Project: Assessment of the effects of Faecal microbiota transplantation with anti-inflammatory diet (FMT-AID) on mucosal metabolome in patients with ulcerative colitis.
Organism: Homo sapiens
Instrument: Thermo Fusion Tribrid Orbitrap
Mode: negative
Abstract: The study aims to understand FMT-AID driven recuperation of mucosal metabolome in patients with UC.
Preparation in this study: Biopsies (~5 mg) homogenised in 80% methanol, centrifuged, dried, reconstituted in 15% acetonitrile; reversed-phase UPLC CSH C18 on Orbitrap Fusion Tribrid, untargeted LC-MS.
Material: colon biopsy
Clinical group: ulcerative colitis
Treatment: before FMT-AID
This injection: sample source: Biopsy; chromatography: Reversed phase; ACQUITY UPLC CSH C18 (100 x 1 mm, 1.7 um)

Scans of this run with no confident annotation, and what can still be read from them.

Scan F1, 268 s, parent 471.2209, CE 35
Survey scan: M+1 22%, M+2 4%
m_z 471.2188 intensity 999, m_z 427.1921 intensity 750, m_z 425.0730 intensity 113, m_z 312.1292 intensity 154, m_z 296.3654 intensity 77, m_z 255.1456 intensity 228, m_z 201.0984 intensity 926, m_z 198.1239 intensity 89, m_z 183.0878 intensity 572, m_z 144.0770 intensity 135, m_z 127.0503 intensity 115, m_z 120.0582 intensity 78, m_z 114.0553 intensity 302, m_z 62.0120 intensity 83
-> Unassigned.

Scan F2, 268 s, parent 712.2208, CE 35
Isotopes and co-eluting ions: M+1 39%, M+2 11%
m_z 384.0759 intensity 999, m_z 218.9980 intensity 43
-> Formula candidates: C30H38N3O17-, score 0.17.

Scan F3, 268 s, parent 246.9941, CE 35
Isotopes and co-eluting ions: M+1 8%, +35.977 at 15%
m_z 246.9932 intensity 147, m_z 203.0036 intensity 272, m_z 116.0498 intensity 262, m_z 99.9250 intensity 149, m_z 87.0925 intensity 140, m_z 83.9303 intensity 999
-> Likely inorganic or metal-containing ion. Estimated probability 0.80.

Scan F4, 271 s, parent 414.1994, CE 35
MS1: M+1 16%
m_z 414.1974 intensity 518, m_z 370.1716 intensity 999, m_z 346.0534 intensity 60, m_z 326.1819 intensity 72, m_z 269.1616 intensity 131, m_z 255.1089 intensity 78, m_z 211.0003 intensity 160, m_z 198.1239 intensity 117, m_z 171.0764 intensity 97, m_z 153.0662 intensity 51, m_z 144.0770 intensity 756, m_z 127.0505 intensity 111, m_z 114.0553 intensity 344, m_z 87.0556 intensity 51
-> Unknown.

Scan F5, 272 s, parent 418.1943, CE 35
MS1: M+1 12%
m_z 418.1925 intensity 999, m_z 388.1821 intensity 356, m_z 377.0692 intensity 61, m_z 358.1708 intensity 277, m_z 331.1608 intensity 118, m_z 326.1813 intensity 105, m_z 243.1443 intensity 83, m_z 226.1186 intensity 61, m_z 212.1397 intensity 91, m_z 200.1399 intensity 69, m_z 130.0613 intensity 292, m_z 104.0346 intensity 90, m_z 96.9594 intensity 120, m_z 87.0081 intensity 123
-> Mass differences fit C2H4O2 to 358.1708. Formula candidates: C18H33N3O4PS-, score 0.38.

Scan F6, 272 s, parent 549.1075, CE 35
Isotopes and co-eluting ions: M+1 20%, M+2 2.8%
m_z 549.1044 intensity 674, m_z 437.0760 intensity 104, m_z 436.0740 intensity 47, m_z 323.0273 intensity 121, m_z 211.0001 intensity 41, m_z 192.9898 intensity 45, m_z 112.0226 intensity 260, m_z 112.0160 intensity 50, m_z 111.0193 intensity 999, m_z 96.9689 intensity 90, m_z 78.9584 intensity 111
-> Best ion formula, uncertain: C18H23N5O13P-. The selected precursor is its M+1 isotope peak. Estimated probability 0.72.

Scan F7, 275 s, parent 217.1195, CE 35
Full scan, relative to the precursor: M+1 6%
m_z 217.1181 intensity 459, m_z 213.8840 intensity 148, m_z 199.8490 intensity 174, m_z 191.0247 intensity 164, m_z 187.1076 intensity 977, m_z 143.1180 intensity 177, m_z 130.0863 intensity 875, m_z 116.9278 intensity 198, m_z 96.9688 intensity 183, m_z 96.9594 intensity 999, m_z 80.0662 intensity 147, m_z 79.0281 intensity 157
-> Best ion formula, uncertain: C9H17N2O4-. This scan alone may not settle the call.

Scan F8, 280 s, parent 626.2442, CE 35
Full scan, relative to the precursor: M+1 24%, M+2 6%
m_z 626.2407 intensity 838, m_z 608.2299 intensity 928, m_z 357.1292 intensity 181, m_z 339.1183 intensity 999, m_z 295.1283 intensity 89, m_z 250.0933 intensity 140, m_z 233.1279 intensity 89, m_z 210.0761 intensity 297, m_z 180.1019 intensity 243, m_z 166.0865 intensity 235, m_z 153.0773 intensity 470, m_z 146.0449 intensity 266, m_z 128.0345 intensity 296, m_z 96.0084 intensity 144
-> Mass differences fit H2O to 608.2299.

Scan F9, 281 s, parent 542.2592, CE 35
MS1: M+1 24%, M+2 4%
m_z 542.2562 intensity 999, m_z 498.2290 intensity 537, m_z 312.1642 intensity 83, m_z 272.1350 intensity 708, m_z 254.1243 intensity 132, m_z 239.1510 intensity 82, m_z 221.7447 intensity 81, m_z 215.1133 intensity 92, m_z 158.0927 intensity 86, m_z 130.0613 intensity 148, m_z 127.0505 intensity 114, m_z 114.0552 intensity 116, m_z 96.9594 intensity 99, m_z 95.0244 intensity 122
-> No annotation.

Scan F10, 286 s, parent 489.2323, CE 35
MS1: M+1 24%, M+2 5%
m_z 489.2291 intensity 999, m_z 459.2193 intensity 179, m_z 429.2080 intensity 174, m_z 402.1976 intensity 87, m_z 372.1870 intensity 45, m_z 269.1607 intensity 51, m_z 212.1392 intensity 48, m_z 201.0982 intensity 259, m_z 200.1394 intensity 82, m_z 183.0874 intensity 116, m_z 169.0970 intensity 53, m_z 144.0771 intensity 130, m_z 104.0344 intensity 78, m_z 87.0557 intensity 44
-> Mass differences fit CH2O to 459.2193, C2H4O2 to 429.2080.

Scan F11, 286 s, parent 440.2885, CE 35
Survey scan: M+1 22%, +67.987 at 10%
m_z 440.2863 intensity 727 assignment precursor, m_z 396.2958 intensity 93 assignment C20H38N5O3- (loss of CO2), m_z 325.2226 intensity 71 assignment C16H29N4O3- (loss of C5H9NO2), m_z 211.0000 intensity 80, m_z 209.1282 intensity 193 assignment C11H17N2O2-, m_z 155.0812 intensity 61 assignment C7H11N2O2-, m_z 115.0869 intensity 350 assignment C5H11N2O-, m_z 114.0553 intensity 999 assignment C5H8NO2-, m_z 78.9582 intensity 48
-> C21H38N5O5-; most likely C21H39N5O5 as [M-H]-. No structure assigned. Estimated probability 0.72.
Possible structures for C21H39N5O5 [M-H]- (probability): CC(C)C(N)C(=O)NC(CCCCN)C(=O)NC(C(=O)N1CCCC1C(=O)O)C(C)C (in silico), p=0.11; other, p=0.89

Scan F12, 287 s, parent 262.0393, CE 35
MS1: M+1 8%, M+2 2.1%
m_z 244.0278 intensity 243 assignment C9H10NO5S- (loss of H2O), m_z 214.0168 intensity 193 assignment C8H8NO4S- (loss of CH4O2), m_z 185.8834 intensity 63, m_z 173.8705 intensity 130, m_z 154.0500 intensity 674 assignment C7H8NO3- (loss of C2H4O3S), m_z 140.0342 intensity 60 assignment C6H6NO3- (loss of C3H6O3S), m_z 124.0395 intensity 407 assignment C6H6NO2- (loss of C3H6O4S), m_z 110.0603 intensity 269 assignment C6H8NO- (loss of C3H4O5S), m_z 99.9250 intensity 213, m_z 96.0447 intensity 156 assignment C5H6NO- (loss of C4H6O5S), m_z 92.0500 intensity 999 assignment C6H6N- (loss of C3H6O6S), m_z 83.9301 intensity 96, m_z 81.0213 intensity 73, m_z 80.0500 intensity 64 assignment C5H6N- (loss of C4H6O6S)
-> Best ion formula, uncertain: C9H12NO6S-. Estimated probability 0.70.

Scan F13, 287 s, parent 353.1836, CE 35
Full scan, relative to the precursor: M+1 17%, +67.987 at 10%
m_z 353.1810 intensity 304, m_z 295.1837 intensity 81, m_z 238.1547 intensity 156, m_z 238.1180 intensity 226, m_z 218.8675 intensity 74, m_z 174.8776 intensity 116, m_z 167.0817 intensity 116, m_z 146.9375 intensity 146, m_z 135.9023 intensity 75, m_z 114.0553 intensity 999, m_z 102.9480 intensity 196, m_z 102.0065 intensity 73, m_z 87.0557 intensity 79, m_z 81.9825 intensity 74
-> Formula candidates: C16H25N4O5-, score 0.33.

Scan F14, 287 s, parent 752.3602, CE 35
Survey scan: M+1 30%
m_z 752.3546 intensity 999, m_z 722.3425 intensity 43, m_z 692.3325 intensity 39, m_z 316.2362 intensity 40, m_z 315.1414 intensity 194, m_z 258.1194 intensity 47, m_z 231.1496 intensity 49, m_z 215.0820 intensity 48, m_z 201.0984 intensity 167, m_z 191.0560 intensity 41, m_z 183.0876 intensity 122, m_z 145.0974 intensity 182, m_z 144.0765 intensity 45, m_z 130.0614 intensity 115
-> Mass differences fit CH2O to 722.3425, C2H4O2 to 692.3325.

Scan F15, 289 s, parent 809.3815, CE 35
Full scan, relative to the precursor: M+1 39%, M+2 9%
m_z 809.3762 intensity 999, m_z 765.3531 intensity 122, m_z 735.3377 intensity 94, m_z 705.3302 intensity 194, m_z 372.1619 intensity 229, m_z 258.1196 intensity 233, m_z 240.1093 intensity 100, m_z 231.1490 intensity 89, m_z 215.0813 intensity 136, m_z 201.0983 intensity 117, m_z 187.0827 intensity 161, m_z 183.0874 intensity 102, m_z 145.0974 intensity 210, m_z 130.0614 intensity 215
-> Not annotated.
